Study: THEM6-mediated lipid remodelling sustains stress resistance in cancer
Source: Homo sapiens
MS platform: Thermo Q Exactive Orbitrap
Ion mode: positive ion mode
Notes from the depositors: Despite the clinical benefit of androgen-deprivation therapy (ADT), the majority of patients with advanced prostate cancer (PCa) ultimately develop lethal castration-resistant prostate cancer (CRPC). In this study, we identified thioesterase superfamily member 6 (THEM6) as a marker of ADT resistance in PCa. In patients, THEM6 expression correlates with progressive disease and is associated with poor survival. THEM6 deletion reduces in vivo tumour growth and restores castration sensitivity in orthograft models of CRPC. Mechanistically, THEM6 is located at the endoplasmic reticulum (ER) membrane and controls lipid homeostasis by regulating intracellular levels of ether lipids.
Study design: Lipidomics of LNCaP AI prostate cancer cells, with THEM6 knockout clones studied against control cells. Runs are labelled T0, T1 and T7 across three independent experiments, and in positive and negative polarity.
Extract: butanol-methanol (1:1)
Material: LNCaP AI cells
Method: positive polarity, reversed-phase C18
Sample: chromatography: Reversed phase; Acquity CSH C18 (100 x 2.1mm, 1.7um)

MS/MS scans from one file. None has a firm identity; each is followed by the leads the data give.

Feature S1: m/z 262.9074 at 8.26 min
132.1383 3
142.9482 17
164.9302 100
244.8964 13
Reads as inorganic or metal-containing ion. Confidence 0.80.

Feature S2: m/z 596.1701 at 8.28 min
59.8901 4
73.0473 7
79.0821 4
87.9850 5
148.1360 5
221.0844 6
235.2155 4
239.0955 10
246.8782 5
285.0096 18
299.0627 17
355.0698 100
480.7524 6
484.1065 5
Reads as siloxane background ion. Confidence 0.95.

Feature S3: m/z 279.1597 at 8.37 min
57.0703 4 C4H9+
149.0236 100 C8H5O3+
167.0339 2
180.9043 4
Tentatively MEHP, CCCCC(CC)COC(=O)c1ccccc1C(=O)O (C16H22O4, [M+H]+). Likely class: Benzene and substituted derivatives. Confidence 0.65.
Candidates for C16H22O4 [M+H]+, with the chance of each: MEHP, CCCCC(CC)COC(=O)c1ccccc1C(=O)O (0.65) | Octyl hydrogen phthalate, CCCCCCCCOC(=O)c1ccccc1C(=O)O (0.04) | not listed (0.31)

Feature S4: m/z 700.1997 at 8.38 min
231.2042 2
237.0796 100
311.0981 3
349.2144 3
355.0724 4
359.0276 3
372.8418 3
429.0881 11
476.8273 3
Formula: undetermined. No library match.

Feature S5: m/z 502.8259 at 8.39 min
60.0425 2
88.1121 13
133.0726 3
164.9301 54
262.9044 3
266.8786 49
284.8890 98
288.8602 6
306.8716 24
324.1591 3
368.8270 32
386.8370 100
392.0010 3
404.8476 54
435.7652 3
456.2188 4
Reads as inorganic or metal-containing ion. Confidence 0.80.

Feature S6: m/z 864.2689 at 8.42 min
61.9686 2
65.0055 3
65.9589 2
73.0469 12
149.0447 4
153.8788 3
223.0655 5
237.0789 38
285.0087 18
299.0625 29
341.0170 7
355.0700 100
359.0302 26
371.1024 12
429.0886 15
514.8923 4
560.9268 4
Reads as siloxane background ion. Confidence 0.95.

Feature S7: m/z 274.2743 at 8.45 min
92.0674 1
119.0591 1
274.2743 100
Ion formula C16H36NO2+; adduct and structure open. A better scan would help confirm this.

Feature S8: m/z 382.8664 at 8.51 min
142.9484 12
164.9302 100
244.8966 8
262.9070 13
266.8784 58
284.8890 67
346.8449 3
Reads as inorganic or metal-containing ion. Confidence 0.80.

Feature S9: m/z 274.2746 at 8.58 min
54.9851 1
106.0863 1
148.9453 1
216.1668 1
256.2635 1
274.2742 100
Ion formula C16H36NO2+; adduct and structure open.

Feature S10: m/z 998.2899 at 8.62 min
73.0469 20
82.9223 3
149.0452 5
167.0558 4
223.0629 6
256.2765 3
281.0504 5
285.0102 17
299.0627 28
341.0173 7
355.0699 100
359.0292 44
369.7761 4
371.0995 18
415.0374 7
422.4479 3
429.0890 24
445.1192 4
Reads as siloxane background ion. Confidence 0.95.

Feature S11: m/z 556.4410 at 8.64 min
52.8931 8
58.0268 11
60.0814 14
89.0598 76 C4H9O2+
114.1375 9
133.0861 100 C6H13O3+
174.8357 9
177.1124 22 C8H17O4+
371.2283 63 C16H35O9+
429.4476 9
[M+NH4]+ of C28H58O9; probably Octaethylene glycol monododecyl ether, CCCCCCCCCCCCOCCOCCOCCOCCOCCOCCOCCOCCO or a near isomer. Likely class: Organooxygen compounds. Confidence 0.74.
Candidates for C28H58O9 [M+NH4]+, with the chance of each: Octaethylene glycol monododecyl ether, CCCCCCCCCCCCOCCOCCOCCOCCOCCOCCOCCOCCO (0.74) | not listed (0.26)

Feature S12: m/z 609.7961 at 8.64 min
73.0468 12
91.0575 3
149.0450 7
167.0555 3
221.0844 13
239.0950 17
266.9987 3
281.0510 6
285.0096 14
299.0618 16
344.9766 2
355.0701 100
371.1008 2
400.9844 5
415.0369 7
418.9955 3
Reads as siloxane background ion. Confidence 0.95.

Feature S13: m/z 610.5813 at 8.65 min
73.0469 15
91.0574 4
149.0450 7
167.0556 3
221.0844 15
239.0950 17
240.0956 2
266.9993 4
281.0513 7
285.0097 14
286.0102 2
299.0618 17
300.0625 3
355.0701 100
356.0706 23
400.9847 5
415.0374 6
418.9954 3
Reads as siloxane background ion. Confidence 0.95.

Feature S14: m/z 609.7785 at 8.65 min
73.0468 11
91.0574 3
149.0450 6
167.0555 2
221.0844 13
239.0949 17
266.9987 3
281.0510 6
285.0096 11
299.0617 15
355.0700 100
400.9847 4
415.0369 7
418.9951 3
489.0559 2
Reads as siloxane background ion. Confidence 0.95.

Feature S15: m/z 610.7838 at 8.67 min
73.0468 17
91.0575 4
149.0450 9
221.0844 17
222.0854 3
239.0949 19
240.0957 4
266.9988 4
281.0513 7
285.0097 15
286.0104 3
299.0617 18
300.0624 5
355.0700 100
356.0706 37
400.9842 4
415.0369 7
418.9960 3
Reads as siloxane background ion. Confidence 0.95.

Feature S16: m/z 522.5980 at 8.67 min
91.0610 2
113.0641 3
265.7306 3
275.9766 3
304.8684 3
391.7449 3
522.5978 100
Ion formula probably C36H76N+.

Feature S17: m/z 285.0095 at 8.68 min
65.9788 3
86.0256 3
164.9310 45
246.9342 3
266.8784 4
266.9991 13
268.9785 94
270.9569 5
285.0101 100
Reads as inorganic or metal-containing ion. Confidence 0.80.

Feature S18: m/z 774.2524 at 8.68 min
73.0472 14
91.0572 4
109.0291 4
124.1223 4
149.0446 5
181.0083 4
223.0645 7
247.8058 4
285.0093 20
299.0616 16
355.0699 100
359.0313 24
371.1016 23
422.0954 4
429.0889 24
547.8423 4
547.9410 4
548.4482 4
Reads as siloxane background ion. Confidence 0.95.

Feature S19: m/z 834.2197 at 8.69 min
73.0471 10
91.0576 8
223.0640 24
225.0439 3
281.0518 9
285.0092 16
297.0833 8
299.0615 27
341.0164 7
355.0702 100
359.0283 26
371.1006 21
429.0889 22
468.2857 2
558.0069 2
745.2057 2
Reads as siloxane background ion. Confidence 0.95.

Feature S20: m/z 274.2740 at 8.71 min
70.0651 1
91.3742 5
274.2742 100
Ion formula probably C16H36NO2+. A better scan would help confirm this.

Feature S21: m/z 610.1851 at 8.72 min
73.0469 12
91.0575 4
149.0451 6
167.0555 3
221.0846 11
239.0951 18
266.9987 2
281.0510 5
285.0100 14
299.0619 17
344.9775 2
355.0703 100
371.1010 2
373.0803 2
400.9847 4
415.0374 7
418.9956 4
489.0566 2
Reads as siloxane background ion. Confidence 0.95.

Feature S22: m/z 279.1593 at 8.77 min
57.0703 4 C4H9+
149.0236 100 C8H5O3+
167.0342 3
180.9040 4
191.0702 2
Tentatively MEHP, CCCCC(CC)COC(=O)c1ccccc1C(=O)O (C16H22O4, [M+H]+). Likely class: Benzene and substituted derivatives. Confidence 0.66.
Candidates for C16H22O4 [M+H]+, with the chance of each: MEHP, CCCCC(CC)COC(=O)c1ccccc1C(=O)O (0.66) | Octyl hydrogen phthalate, CCCCCCCCOC(=O)c1ccccc1C(=O)O (0.04) | not listed (0.30)

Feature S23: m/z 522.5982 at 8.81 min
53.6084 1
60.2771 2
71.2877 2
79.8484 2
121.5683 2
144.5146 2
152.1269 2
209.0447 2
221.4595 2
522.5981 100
Ion formula probably C36H76N+. A better scan would help confirm this.

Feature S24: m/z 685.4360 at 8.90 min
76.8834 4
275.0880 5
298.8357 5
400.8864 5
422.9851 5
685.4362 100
Ion formula probably C42H63NaO4P+. Another ion of the same compound would help confirm this.

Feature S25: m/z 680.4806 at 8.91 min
78.0269 16
106.0784 17
140.9466 18
204.2478 17
495.2656 73 C30H40O4P+
551.3299 73 C34H48O4P+
552.2086 23
607.3893 100
663.4554 41 C42H64O4P+ (NH3 lost)
Ion formula C42H67NO4P+; adduct and structure open. Confidence 0.91.
